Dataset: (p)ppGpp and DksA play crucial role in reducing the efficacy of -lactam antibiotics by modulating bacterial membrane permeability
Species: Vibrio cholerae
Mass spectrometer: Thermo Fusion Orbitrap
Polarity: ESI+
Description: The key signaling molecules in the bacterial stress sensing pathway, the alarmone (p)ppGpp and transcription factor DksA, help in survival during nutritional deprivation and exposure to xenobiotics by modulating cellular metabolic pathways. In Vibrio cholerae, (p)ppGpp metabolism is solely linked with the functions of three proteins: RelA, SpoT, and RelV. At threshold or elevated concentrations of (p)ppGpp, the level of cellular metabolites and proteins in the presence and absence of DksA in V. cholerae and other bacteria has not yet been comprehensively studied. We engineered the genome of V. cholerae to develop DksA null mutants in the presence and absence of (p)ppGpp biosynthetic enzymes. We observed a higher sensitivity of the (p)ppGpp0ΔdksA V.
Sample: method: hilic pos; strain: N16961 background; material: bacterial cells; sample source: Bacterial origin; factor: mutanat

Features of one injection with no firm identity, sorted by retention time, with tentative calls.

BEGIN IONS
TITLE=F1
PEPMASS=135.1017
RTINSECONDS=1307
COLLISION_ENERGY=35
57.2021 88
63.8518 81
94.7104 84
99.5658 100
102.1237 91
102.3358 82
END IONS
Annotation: Composition C6H15O3+; not identified further. A better scan would help confirm this. Some main peaks are unassigned, so the spectrum may be mixed.

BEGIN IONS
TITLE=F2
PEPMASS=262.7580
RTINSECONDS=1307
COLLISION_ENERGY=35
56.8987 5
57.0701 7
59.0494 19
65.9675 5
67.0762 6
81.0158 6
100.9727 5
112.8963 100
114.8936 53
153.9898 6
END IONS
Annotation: No annotation.

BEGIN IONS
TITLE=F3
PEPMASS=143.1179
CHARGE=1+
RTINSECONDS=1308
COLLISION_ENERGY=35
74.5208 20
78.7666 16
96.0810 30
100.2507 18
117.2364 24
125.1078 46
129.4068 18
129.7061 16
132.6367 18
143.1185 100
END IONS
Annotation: C7H15N2O+; most likely C7H14N2O as [M+H]+. No structure assigned.
